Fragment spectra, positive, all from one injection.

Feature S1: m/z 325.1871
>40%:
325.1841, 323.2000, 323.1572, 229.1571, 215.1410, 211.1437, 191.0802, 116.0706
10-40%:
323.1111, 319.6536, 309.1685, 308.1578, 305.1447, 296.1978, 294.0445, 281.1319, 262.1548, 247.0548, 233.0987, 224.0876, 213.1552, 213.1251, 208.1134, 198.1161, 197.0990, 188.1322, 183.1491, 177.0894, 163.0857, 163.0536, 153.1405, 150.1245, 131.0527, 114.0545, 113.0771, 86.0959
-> Fragments with one fitting formula: 116.0706 C5H10NO2+, 86.0959 C5H12N+. Candidate ion formulas, none certain: C15H25N4O4+, score 0.40. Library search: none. Observed at 2.3 min.

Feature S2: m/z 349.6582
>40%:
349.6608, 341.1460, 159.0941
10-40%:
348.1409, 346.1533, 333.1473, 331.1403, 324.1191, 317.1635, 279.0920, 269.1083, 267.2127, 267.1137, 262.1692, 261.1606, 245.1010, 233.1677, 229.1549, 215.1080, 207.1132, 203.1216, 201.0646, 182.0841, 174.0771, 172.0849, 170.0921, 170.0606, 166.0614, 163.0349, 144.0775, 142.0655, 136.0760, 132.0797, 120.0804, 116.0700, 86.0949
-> Fragments with one fitting formula: 142.0655 C10H8N+, 116.0700 C5H10NO2+. Formula: undetermined. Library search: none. Observed at 2.4 min.

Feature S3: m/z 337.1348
>40%:
120.0798, 116.0704 [C5H10NO2+]
10-40%:
335.1532, 335.1104, 319.1646, 299.1232, 290.1989, 247.1312, 237.1360, 223.1082 [C11H15N2O3+ (loss of C3H7NaO3)], 219.1431, 219.1163, 213.1246, 212.0735, 208.0584 [C8H11NNaO4+ (loss of C6H11NO2)], 191.1193 [C11H15N2O+ (loss of C3H7NaO5)], 160.0936, 156.0791 [C9H11NNa+ (loss of C5H11NO6)], 134.0971 [C9H12N+], 121.0845
<10%:
326.6541, 326.1851, 314.0943, 313.6711, 300.1509, 282.1593, 261.1609, 240.0818, 210.1647, 209.0939, 206.0954, 175.1047, 174.9911, 126.0203 [C5H4NO3+], 99.0455 [C5H7O2+], 86.0947
-> Best ion formula, uncertain: C14H22N2NaO6+. Another ion of the same compound would help confirm this. Observed at 2.4 min.

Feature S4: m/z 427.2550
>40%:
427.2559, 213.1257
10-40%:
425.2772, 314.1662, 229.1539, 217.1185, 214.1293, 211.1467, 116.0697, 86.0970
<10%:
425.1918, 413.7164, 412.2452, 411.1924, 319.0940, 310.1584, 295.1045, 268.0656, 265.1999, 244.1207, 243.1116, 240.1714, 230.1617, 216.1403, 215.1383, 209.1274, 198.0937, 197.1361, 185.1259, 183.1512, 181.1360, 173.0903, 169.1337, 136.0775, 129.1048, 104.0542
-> Fragments with one fitting formula: 116.0697 C5H10NO2+, 86.0970 C5H12N+. Formula: undetermined. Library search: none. Observed at 2.5 min.

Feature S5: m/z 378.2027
>40%:
378.2003 [C19H28N3O5+ (precursor)], 376.1859, 215.1429 [C15H19O+ (loss of C4H9N3O4)]
10-40%:
367.1568, 362.1398, 360.1833, 328.1929, 316.1665 [C17H22N3O3+ (loss of C2H6O2)], 314.1646, 304.3040, 283.1674 [C14H23N2O4+ (loss of C5H5NO)], 265.1313, 263.1405 [C14H19N2O3+ (loss of C5H9NO2)], 262.1178 [C13H16N3O3+ (loss of C6H12O2)], 261.1576, 261.1205, 247.1111, 235.0629, 234.1235 [C12H16N3O2+ (loss of C7H12O3)], 233.1222, 229.1229 [C15H17O2+ (loss of C4H11N3O3)], 223.1051, 189.1323, 153.1205, 150.0603, 136.0763 [C8H10NO+], 129.1015 [C6H13N2O+], 120.0806 [C8H10N+], 118.0862 [C5H12NO2+], 116.0701 [C5H10NO2+], 100.0747 [C5H10NO+], 86.0946
<10%:
244.1039, 216.1326, 175.0737, 86.0753
-> Best ion formula, uncertain: C19H28N3O5+. Another ion of the same compound would help confirm this. Observed at 2.5 min.

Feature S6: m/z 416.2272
>40%:
416.2292
10-40%:
216.1244 [C10H18NO4+], 202.1077 [C9H16NO4+]
<10%:
414.2269, 414.1432, 399.2006 [C20H31O8+ (loss of NH3)], 380.1644, 361.1818, 353.2198, 300.1970 [C19H26NO2+ (loss of CH8O6)], 300.1383, 283.1253, 274.1432, 263.1384, 247.1171 [C11H19O6+ (loss of C9H15NO2)], 241.1582 [C17H21O+ (loss of C3H13NO7)], 229.1149, 221.1336 [C17H17+ (loss of C3H17NO8)], 217.1292, 215.1435 [C15H19O+], 209.1314 [C16H17+], 177.1120 [C8H17O4+], 173.0596 [C11H9O2+], 171.1151, 161.0695, 159.1035, 159.0625, 157.0994, 155.0814, 152.0707 [C8H10NO2+], 132.1186, 123.1184 [C9H15+], 120.0833, 116.0718 [C5H10NO2+], 87.1007, 86.0982
-> Ion C20H34NO8+, likely [M+H]+ of C20H33NO8; structure open. A better scan would help confirm this. Observed at 2.5 min.
Possible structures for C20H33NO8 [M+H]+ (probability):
- COC(=O)CCC(=O)OCCN1C(C)(C)CC(OC(=O)CCC(=O)O)CC1(C)C (in silico) 13%
- other 87%

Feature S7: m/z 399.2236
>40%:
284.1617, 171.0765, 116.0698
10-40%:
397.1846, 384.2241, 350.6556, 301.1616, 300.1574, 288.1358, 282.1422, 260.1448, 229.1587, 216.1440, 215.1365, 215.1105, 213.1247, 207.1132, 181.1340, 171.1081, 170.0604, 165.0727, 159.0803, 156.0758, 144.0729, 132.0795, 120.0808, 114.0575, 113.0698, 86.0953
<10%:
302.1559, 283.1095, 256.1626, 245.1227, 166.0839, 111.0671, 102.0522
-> Fragments with one fitting formula: 116.0698 C5H10NO2+, 86.0953 C5H12N+. Formula: undetermined. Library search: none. Observed at 2.6 min.

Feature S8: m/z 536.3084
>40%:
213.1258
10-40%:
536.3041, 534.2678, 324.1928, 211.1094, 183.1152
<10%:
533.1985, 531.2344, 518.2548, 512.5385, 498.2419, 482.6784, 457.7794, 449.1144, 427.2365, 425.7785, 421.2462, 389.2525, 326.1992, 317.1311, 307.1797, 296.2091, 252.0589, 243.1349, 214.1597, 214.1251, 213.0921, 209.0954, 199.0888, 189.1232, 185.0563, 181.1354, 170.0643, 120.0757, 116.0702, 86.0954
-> Fragments with one fitting formula: 116.0702 C5H10NO2+, 86.0954 C5H12N+. Formula: undetermined. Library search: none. Observed at 2.7 min.

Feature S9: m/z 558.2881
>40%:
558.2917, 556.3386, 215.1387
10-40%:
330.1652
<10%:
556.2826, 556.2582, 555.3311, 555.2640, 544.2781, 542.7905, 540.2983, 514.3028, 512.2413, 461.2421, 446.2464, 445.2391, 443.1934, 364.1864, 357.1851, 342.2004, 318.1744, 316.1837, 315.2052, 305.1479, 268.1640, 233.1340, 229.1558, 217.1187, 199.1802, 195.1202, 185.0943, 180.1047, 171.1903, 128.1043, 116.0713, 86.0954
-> Best ion formula, uncertain: C22H49KNO12+. Another ion of the same compound would help confirm this. Observed at 2.8 min.

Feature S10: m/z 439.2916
>40%:
439.2904 [C22H39N4O5+ (precursor)], 324.2289 [C17H30N3O3+ (loss of C5H9NO2)], 229.1569 [C11H21N2O3+], 211.1438 [C11H19N2O2+]
10-40%:
326.2123 [C21H28NO2+ (loss of CH11N3O3)], 282.1413, 230.1583, 213.1261, 211.1096 [C10H15N2O3+], 186.1247 [C8H16N3O2+], 183.1508 [C10H19N2O+], 147.0470, 120.0799 [C8H10N+], 116.0701 [C5H10NO2+], 86.0957 [C5H12N+]
<10%:
437.2491, 437.1925, 431.2756, 421.2583, 418.1746, 403.2483, 380.2100, 361.2001, 325.2235 [C16H29N4O3+ (loss of C6H10O2)], 317.2028, 297.1512, 295.1526, 260.1974 [C12H26N3O3+ (loss of C10H13NO2)], 250.0896, 238.0664, 229.2331, 227.0855 [C18H11+], 208.1162, 173.1031 [C6H13N4O2+], 139.1140, 102.0564 [C4H8NO2+]
-> Ion C22H39N4O5+, likely [M+H]+ of C22H38N4O5; structure open. Class: Polypeptides. A better scan would help confirm this. Observed at 3.0 min.
Possible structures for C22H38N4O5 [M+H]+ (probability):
- CCC(C)C(N)C(=O)N1CCCC1C(=O)NC(CC(C)C)C(=O)N1CCCC1C(=O)O (in silico) 6%
- CC(C)CC(N)C(=O)N1CCCC1C(=O)NC(CC(C)C)C(=O)N1CCCC1C(=O)O (in silico) 6%
- CCC(C)C(NC(=O)C1CCCN1C(=O)C(N)CC(C)C)C(=O)N1CCCC1C(=O)O (in silico) 4%
- other 84%

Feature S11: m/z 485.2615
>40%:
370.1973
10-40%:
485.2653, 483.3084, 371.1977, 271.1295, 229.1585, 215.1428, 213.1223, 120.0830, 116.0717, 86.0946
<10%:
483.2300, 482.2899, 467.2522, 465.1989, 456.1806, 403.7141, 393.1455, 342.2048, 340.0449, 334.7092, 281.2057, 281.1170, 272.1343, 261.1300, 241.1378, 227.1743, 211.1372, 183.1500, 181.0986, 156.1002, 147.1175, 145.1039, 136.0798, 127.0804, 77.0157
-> Fragments with one fitting formula: 147.1175 C11H15+, 116.0717 C5H10NO2+. Formula: undetermined. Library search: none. Observed at 3.0 min.

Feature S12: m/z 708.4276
>40%:
708.4298 [C34H58N7O9+ (precursor)], 213.1235 [C10H17N2O3+]
10-40%:
706.3845, 705.3278, 496.3041, 478.3056, 397.2430, 369.2528, 367.2704, 312.1927, 298.1774, 291.1689, 214.1301 [C8H16N5O2+], 197.1258 [C5H17N4O4+], 171.1145 [C8H15N2O2+], 169.1372, 167.0731, 136.0756 [C8H10NO+]
<10%:
705.3854, 591.2170, 484.1929, 483.2234 [C20H31N6O8+], 429.2439, 426.1668 [C17H24N5O8+], 409.0711, 398.2516, 395.2608, 383.2418, 380.2442, 370.2456, 328.1838, 297.2011, 296.1966 [C15H26N3O3+], 287.1469, 166.0868 [C9H12NO2+], 116.0687
-> Best ion formula, uncertain: C34H58N7O9+. Observed at 3.0 min.
Possible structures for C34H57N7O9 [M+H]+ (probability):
- CC(C)C(NC(=O)C(NC(=O)C1CCCN1C(=O)C(N)C(C)O)C(C)C)C(=O)NC(C(=O)N1CCCC1C(=O)N1CCCC1C(=O)O)C(C)C 38%
- other 62%

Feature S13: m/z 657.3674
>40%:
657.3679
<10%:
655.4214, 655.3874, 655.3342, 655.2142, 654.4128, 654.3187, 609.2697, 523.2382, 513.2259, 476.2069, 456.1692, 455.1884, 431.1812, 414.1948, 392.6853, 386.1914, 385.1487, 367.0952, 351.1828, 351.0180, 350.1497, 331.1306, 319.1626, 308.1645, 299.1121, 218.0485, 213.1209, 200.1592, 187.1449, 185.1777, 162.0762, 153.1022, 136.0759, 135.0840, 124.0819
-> Ion formula C28H58NaO15+; adduct and structure open. Another ion of the same compound would help confirm this. Observed at 3.1 min.

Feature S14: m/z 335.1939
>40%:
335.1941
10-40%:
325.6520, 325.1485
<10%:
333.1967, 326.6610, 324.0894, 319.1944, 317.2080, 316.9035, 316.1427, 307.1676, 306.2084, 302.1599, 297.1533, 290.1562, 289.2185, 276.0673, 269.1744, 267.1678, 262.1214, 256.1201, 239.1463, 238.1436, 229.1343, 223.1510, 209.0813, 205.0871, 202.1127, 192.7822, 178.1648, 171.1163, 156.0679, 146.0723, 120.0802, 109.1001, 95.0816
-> Best ion formula, uncertain: C16H28N2NaO4+. Another ion of the same compound would help confirm this. Observed at 4.1 min.

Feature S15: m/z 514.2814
>40%:
514.2851 [C26H44NO7S+ (precursor)], 496.2755 [C26H42NO6S+ (loss of H2O)], 478.2584, 353.2538, 335.2382 [C24H31O+ (loss of C2H13NO6S)], 199.1451
10-40%:
512.2931, 512.2495, 511.3120, 511.2495, 498.2315, 497.2803, 485.2376, 480.2835, 479.2569, 462.2657, 460.2533 [C26H38NO4S+ (loss of 3 H2O)], 451.1709, 372.1155, 371.2609, 317.2284, 307.2467, 295.2170, 271.1647, 255.1293, 253.1692, 229.1559, 228.1448, 215.1236, 213.1219, 211.1485 [C16H19+], 185.9930, 184.1227, 171.1206 [C10H19S+], 167.0904, 126.0218 [C2H8NO3S+]
-> Best ion formula, uncertain: C26H44NO7S+. A better scan would help confirm this. Observed at 4.1 min.
Possible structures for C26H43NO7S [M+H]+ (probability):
- 7-oxo-taurodeoxycholate, CC(CCC(=O)NCCS(=O)(=O)O)C1CCC2C3C(=O)CC4CC(O)CCC4(C)C3CC(O)C12C 23%
- CC(CCC(=O)NCCS(=O)(=O)O)C1CCC2C3C(=O)C(O)C4CC(O)CCC4(C)C3CCC12C (in silico) 9%
- other 68%

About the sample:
Source: Mus musculus
MS platform: maXis
Preparation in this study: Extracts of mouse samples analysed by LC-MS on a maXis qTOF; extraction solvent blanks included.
Model: MUP-uPA
Genotype: Cd8a knockout
Title: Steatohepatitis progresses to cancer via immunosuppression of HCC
Tags: HCC, NAFLD, NASH
Repository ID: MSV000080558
